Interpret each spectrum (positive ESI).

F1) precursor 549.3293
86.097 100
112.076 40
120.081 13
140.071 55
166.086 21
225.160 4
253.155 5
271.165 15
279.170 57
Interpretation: Small ions: 120.081 C8H10N+, 112.076 C6H10NO+, 86.097 C5H12N+. Candidate ion formulas, none certain: C26H50N2O8P+, score 0.15; C28H45N4O7+, score 0.12. Retention 3.4 min.

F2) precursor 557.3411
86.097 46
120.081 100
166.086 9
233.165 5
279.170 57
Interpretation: Small ions: 120.081 C8H10N+, 86.097 C5H12N+. Candidate ion formulas, none certain: C32H49N2O4S+, score 0.13. Retention 3.5 min.

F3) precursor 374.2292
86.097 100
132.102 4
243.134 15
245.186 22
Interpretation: [M+H]+ of C17H31N3O6; a weak lead is CC(C)CC(NC(=O)C(CC(C)C)NC(=O)CCC(N)C(=O)O)C(=O)O or something close to it. Class: Carboxylic acids and derivatives. (p = 0.52). Retention 3.5 min.
Peaks:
86.097 = C5H12N+
132.102 = C6H14NO2+
243.134 = C11H19N2O4+
245.186 = C12H25N2O3+
Possible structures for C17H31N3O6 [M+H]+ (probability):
CC(C)CC(NC(=O)C(CC(C)C)NC(=O)CCC(N)C(=O)O)C(=O)O, p=0.41
CCCCC(NC(=O)C(CC(C)C)NC(=O)CCC(N)C(=O)O)C(=O)O, p=0.04
not listed, p=0.55

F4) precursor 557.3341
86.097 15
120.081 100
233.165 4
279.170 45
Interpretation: [2M+H]+ of C15H22N2O3; a weak lead is H-Leu-Phe-OH, CC(C)CC(N)C(=O)NC(Cc1ccccc1)C(=O)O or something close to it. Class: Carboxylic acids and derivatives. Another ion of the same compound would help confirm this. (p = 0.64). Retention 3.5 min.
Peaks:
86.097 = C5H12N+
120.081 = C8H10N+
233.165 = C14H21N2O+
279.170 = C15H23N2O3+

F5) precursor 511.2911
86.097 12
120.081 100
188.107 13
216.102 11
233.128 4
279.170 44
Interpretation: Best ion formula, uncertain: C28H39N4O5+. (p = 0.73). Retention 3.5 min.
Peaks:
86.097 = C5H12N+
120.081 = C8H10N+
188.107 = C12H14NO+
216.102 = C13H14NO2+
233.128 = C13H17N2O2+
279.170 = C15H23N2O3+

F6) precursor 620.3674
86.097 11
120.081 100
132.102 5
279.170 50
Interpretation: Best ion formula, uncertain: C31H50N5O8+. A better scan would help confirm this. (p = 0.79). Retention 3.5 min.
Peaks:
86.097 = C5H12N+
120.081 = C8H10N+
132.102 = C6H14NO2+
279.170 = C15H23N2O3+

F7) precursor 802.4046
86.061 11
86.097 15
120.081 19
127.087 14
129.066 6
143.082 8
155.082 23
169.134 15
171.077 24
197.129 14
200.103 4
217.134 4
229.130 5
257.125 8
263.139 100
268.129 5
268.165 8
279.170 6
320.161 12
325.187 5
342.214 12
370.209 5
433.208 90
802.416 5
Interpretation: Best ion formula, uncertain: C37H56N9O11+. (p = 0.59). Retention 3.5 min.
Peaks:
86.061 = C4H8NO+
86.097 = C5H12N+
120.081 = C8H10N+
127.087 = C6H11N2O+
129.066 = C5H9N2O2+
143.082 = C6H11N2O2+
155.082 = C7H11N2O2+
169.134 = C9H17N2O+
171.077 = C7H11N2O3+
197.129 = C10H17N2O2+
200.103 = C8H14N3O3+
217.134 = C13H17N2O+
229.130 = C9H17N4O3+
263.139 = C14H19N2O3+
268.165 = C13H22N3O3+
279.170 = C15H23N2O3+
802.416 = C37H56N9O11+ precursor

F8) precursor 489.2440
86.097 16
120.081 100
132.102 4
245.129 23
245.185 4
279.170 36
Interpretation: Small ions: 120.081 C8H10N+, 86.097 C5H12N+. Candidate ion formulas, none certain: C22H37N2O10+, score 0.35. Retention 3.5 min.

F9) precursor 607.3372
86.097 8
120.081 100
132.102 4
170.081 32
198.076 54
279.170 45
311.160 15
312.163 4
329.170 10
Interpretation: Small ions: 120.081 C8H10N+, 86.097 C5H12N+. Retention 3.5 min.

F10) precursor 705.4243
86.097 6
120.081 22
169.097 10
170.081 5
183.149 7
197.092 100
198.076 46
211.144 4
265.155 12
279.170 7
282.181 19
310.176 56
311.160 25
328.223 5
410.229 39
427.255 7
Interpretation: Small ions: 120.081 C8H10N+, 86.097 C5H12N+. Retention 3.5 min.

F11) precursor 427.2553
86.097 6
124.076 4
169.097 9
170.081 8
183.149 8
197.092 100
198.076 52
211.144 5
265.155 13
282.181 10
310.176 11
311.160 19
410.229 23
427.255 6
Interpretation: Best ion formula, uncertain: C20H35N4O6+. (p = 0.63). Retention 3.6 min.
Peaks:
86.097 = C5H12N+
124.076 = C7H10NO+
169.097 = C8H13N2O2+
170.081 = C8H12NO3+
183.149 = C10H19N2O+
197.092 = C9H13N2O3+
198.076 = C9H12NO4+
211.144 = C11H19N2O2+
265.155 = C14H21N2O3+
282.181 = C14H24N3O3+
310.176 = C15H24N3O4+
311.160 = C15H23N2O5+
410.229 = C20H32N3O6+
427.255 = C20H35N4O6+ precursor

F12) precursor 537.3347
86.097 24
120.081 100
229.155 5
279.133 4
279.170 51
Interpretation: Small ions: 120.081 C8H10N+, 86.097 C5H12N+. Candidate ion formulas, none certain: C29H49N2O5S+, score 0.15. Retention 3.6 min.

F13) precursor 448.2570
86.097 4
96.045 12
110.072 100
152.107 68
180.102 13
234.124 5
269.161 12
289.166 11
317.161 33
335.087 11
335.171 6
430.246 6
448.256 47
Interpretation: Small ions: 96.045 C5H6NO+. Retention 3.6 min.

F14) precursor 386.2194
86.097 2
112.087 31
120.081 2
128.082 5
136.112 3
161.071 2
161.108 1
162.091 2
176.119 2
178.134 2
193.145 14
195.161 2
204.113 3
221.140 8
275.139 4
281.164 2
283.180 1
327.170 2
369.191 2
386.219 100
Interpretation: Likely formula C20H27N5O3 ([M+H]+, ion C20H28N5O3+). (p = 0.75). Retention 3.6 min.
Peaks:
86.097 = C5H12N+
112.087 = C5H10N3+
120.081 = C8H10N+
128.082 = C5H10N3O+
136.112 = C9H14N+
161.071 = C9H9N2O+
161.108 = C10H13N2+
162.091 = C10H12NO+
176.119 = C10H14N3+
178.134 = C10H16N3+
193.145 = C10H17N4+
195.161 = C10H19N4+
204.113 = C11H14N3O+
275.139 = C15H19N2O3+
281.164 = C18H21N2O+
283.180 = C18H23N2O+
327.170 = C19H23N2O3+
369.191 = C20H25N4O3+
386.219 = C20H28N5O3+ precursor

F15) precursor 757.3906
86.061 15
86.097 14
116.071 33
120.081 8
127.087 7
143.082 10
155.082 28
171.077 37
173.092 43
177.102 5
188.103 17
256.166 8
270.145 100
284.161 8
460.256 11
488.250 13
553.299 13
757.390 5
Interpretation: Best ion formula, uncertain: C36H53N8O10+. (p = 0.56). Retention 3.6 min.
Peaks:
86.061 = C4H8NO+
86.097 = C5H12N+
116.071 = C5H10NO2+
120.081 = C8H10N+
127.087 = C6H11N2O+
143.082 = C6H11N2O2+
155.082 = C7H11N2O2+
171.077 = C7H11N2O3+
173.092 = C7H13N2O3+
177.102 = C10H13N2O+
188.103 = C7H14N3O3+
256.166 = C12H22N3O3+
757.390 = C36H53N8O10+ precursor

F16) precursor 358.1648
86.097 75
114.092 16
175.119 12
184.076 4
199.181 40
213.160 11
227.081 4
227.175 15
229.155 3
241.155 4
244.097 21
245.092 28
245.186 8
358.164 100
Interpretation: Small ions: 114.092 C6H12NO+, 86.097 C5H12N+. Retention 3.7 min.

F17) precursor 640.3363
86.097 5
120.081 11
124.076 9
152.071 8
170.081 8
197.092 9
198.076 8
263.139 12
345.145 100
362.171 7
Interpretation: Small ions: 124.076 C7H10NO+, 120.081 C8H10N+, 86.097 C5H12N+. Retention 3.7 min.

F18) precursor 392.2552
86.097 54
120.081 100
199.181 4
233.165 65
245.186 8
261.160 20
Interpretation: [M+H]+ of C21H33N3O4; a weak lead is Phe-Leu-Ile, CCC(C)C(NC(=O)C(CC(C)C)NC(=O)C(N)Cc1ccccc1)C(=O)O or something close to it. Class: Polypeptides. (p = 0.52). Retention 3.7 min.
Peaks:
86.097 = C5H12N+
120.081 = C8H10N+
199.181 = C11H23N2O+
233.165 = C14H21N2O+
245.186 = C12H25N2O3+
261.160 = C15H21N2O2+

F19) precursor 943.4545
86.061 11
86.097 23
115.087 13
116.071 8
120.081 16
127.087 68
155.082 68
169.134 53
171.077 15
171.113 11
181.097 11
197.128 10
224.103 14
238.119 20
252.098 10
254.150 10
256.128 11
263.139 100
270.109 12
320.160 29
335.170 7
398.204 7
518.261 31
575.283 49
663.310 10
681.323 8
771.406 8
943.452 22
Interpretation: Small ions: 171.077 C7H11N2O3+, 127.087 C6H11N2O+, 120.081 C8H10N+, 116.071 C5H10NO2+, 115.087 C5H11N2O+, 86.097 C5H12N+, 86.061 C4H8NO+. Retention 3.7 min.

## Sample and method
Mass spectrometer: Q Exactive
Extract: PPL SPE, acidified to pH 2
Medium: iron-free medium
Run type: medium control
Study: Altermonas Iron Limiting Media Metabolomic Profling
